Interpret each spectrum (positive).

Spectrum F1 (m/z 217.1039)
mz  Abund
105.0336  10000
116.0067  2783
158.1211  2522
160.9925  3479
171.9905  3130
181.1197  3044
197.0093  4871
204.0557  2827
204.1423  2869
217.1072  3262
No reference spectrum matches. No confident formula. It comes off at 116 s.

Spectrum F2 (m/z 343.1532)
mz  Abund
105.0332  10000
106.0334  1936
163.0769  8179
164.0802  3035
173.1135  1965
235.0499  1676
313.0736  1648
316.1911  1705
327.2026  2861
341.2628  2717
[M+H]+ of C20H22O5; probably Di(propylene glycol) dibenzoate, CC(COCC(C)OC(=O)c1ccccc1)OC(=O)c1ccccc1 or a near isomer. Some main peaks are unassigned, so the spectrum may be mixed. It comes off at 120 s.

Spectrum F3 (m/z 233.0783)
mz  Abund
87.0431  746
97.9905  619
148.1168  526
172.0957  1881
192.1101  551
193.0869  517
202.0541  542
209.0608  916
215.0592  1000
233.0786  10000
Ion formula probably C11H14NaO4+. Another ion of the same compound would help confirm this. It comes off at 121 s.

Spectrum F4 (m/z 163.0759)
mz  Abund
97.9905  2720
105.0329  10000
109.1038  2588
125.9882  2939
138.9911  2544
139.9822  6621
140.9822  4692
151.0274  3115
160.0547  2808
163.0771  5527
Ion formula probably C10H11O2+. This scan alone may not settle the call. Some main peaks are unassigned, so the spectrum may be mixed. It comes off at 124 s.

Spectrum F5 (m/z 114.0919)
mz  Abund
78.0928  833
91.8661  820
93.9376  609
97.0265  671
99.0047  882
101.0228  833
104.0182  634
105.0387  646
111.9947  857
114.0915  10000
Ion formula probably C6H12NO+. It comes off at 128 s.

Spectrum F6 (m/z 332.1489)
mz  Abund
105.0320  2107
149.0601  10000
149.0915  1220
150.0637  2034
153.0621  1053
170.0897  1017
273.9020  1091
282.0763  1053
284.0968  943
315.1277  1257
Ion formula probably C18H22NO5+. (p = 0.82). It comes off at 128 s.
Peak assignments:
- 149.0601 C9H9O2+
Ranked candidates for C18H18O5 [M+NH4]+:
- 13% Diethylene glycol dibenzoate, O=C(OCCOCCOC(=O)c1ccccc1)c1ccccc1
- 87% other

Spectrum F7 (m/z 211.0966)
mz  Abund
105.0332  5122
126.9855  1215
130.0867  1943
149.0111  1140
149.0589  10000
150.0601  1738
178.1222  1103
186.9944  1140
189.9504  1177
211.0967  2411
Ion formula probably C11H15O4+. It comes off at 133 s.

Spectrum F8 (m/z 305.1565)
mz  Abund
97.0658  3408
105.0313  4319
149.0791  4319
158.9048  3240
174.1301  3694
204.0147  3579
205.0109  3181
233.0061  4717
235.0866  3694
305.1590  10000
Ion formula probably C12H26NaO7+. Another ion of the same compound would help confirm this. Some main peaks are unassigned, so the spectrum may be mixed. It comes off at 134 s.

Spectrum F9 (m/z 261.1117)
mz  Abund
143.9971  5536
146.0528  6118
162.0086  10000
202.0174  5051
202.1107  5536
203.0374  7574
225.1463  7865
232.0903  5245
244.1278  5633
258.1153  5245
Ion formula probably C13H18NaO4+. Another ion of the same compound would help confirm this. Some main peaks are unassigned, so the spectrum may be mixed. It comes off at 138 s.

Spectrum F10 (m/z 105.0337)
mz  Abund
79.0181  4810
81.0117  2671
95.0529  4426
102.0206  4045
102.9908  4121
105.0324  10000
Ion formula probably C7H5O+. Some main peaks are unassigned, so the spectrum may be mixed. It comes off at 140 s.

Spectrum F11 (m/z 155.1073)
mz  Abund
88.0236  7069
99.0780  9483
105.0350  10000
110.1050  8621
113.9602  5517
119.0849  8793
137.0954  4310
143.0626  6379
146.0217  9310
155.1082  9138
Likely formula C9H14O2 ([M+H]+, ion C9H15O2+). Some main peaks are unassigned, so the spectrum may be mixed. It comes off at 143 s.

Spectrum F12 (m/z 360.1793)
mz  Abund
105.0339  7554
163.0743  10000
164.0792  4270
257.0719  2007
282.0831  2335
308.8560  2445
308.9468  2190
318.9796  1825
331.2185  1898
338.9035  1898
Ion formula probably C20H26NO5+. Another ion of the same compound would help confirm this. Some main peaks are unassigned, so the spectrum may be mixed. It comes off at 147 s.

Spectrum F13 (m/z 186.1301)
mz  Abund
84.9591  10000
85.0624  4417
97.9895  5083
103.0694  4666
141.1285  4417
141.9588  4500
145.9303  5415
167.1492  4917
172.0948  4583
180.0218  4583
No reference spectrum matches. No confident formula. It comes off at 147 s.

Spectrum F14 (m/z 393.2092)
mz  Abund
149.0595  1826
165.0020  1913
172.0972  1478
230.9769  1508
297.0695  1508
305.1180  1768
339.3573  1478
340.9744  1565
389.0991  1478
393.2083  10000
Ion formula probably C16H34NaO9+. Another ion of the same compound would help confirm this. Some main peaks are unassigned, so the spectrum may be mixed. It comes off at 151 s.

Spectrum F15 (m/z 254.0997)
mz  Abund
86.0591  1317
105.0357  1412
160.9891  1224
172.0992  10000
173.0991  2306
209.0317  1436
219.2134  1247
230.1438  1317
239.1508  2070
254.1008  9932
Ion formula probably C10H17NNaO5+. Another ion of the same compound would help confirm this. Some main peaks are unassigned, so the spectrum may be mixed. It comes off at 152 s.

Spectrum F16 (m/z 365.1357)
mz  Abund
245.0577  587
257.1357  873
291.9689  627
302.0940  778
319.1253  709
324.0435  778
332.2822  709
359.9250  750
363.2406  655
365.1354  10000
Composition C20H22NaO5+; not identified further. Another ion of the same compound would help confirm this. It comes off at 154 s.

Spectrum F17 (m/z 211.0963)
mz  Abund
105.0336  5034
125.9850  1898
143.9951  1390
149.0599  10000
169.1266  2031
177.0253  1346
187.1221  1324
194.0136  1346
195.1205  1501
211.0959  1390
Ion formula probably C11H15O4+. It comes off at 156 s.

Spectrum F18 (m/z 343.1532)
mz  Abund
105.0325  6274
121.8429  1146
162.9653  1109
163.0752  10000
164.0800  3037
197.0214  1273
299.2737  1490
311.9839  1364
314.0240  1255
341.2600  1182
[M+H]+ of C20H22O5; a weak lead is Di(propylene glycol) dibenzoate, CC(COCC(C)OC(=O)c1ccccc1)OC(=O)c1ccccc1 or something close to it. (p = 0.64). It comes off at 159 s.
Peak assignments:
- 105.0325 C7H5O+
- 163.0752 C10H11O2+
Ranked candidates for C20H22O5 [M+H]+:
- 43% Di(propylene glycol) dibenzoate, CC(COCC(C)OC(=O)c1ccccc1)OC(=O)c1ccccc1
- 18% 2-(2-benzoyloxypropoxy)propyl benzoate, CC(COC(=O)c1ccccc1)OCC(C)OC(=O)c1ccccc1
- 9% 3-(3-benzoyloxypropoxy)propyl benzoate, O=C(OCCCOCCCOC(=O)c1ccccc1)c1ccccc1
- 30% other

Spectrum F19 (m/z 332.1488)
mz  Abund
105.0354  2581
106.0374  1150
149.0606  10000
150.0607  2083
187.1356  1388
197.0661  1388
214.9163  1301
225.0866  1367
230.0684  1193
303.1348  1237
Ion formula probably C18H22NO5+. Some main peaks are unassigned, so the spectrum may be mixed. It comes off at 159 s.

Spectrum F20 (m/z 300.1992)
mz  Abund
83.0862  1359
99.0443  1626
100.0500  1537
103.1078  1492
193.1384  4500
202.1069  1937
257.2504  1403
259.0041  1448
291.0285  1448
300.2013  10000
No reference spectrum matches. No confident formula. Small ions: 83.0862 C6H11+. It comes off at 163 s.

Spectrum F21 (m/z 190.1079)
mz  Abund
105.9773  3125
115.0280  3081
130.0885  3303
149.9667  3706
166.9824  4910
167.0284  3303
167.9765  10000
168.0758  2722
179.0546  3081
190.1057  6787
Ion formula probably C8H16NO4+. Some main peaks are unassigned, so the spectrum may be mixed. It comes off at 165 s.

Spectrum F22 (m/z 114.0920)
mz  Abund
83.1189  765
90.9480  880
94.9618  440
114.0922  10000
Ion formula probably C6H12NO+. This scan alone may not settle the call. It comes off at 171 s.

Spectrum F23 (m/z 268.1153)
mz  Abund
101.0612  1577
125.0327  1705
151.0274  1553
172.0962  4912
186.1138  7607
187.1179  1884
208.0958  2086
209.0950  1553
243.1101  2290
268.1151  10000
Ion formula probably C11H19NNaO5+. Another ion of the same compound would help confirm this. It comes off at 173 s.

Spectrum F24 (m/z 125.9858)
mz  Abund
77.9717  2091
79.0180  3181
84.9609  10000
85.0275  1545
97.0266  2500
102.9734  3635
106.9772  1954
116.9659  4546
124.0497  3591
Likely calcium adduct ion: CaC3H4NO2+. This scan alone may not settle the call. (p = 0.57). It comes off at 176 s.

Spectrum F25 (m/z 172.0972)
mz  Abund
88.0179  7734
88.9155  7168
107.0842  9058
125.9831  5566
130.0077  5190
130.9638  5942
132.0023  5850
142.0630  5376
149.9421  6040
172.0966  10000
Ion formula probably C8H14NO3+. Some main peaks are unassigned, so the spectrum may be mixed. It comes off at 177 s.

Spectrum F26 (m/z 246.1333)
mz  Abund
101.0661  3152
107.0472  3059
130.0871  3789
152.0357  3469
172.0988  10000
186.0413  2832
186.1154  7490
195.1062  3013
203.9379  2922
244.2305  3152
Ion formula probably C11H20NO5+. This scan alone may not settle the call. Some main peaks are unassigned, so the spectrum may be mixed. It comes off at 182 s.

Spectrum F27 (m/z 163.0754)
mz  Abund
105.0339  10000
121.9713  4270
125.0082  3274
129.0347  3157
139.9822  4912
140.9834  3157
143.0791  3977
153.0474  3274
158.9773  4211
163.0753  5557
Ion formula probably C10H11O2+. Some main peaks are unassigned, so the spectrum may be mixed. It comes off at 182 s.

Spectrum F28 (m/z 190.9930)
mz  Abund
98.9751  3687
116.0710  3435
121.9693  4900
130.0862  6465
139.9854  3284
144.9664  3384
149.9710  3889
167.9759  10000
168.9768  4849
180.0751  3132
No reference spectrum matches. No confident formula. It comes off at 185 s.

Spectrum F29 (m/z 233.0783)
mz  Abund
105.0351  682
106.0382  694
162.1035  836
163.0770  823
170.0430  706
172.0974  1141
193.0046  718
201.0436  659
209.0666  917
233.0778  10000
Composition C11H14NaO4+; not identified further. Another ion of the same compound would help confirm this. It comes off at 190 s.

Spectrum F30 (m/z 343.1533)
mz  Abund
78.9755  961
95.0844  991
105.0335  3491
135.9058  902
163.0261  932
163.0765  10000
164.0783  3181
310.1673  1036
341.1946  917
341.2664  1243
[M+H]+ of C20H22O5; probably Di(propylene glycol) dibenzoate, CC(COCC(C)OC(=O)c1ccccc1)OC(=O)c1ccccc1 or a near isomer. (p = 0.74). It comes off at 193 s.
Peak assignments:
- 95.0844 C7H11+
- 105.0335 C7H5O+
- 163.0765 C10H11O2+
Ranked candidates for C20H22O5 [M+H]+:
- 43% Di(propylene glycol) dibenzoate, CC(COCC(C)OC(=O)c1ccccc1)OC(=O)c1ccccc1
- 5% 2-(2-benzoyloxypropoxy)propyl benzoate, CC(COC(=O)c1ccccc1)OCC(C)OC(=O)c1ccccc1
- 5% 3-(3-benzoyloxypropoxy)propyl benzoate, O=C(OCCCOCCCOC(=O)c1ccccc1)c1ccccc1
- 47% other

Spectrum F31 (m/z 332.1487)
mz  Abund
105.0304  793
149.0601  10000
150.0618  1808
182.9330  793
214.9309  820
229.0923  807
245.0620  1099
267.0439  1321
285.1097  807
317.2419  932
Ion formula probably C18H22NO5+. This scan alone may not settle the call. (p = 0.82). It comes off at 194 s.
Peak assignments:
- 149.0601 C9H9O2+
- 285.1097 C17H17O4+ (CH5NO lost)

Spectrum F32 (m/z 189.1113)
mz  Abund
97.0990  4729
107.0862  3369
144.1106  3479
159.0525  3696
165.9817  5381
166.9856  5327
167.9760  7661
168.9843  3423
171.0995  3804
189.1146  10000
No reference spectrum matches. No confident formula. Mass differences fit H2O to 171.0995. It comes off at 194 s.

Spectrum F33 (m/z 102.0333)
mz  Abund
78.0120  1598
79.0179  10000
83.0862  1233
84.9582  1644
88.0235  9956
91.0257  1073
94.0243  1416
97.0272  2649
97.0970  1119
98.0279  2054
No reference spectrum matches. No confident formula. It comes off at 195 s.

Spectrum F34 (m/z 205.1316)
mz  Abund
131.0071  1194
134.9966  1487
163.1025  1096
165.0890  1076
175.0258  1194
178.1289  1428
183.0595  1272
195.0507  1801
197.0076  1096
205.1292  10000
Ion formula probably C10H18N2NaO+. Another ion of the same compound would help confirm this. Some main peaks are unassigned, so the spectrum may be mixed. It comes off at 198 s.

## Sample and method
Source: Homo sapiens
Instrument: maXis (Bruker Daltonics maXis series)
Preparation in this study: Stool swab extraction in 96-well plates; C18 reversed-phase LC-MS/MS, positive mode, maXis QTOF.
This injection: material: human stool
Project: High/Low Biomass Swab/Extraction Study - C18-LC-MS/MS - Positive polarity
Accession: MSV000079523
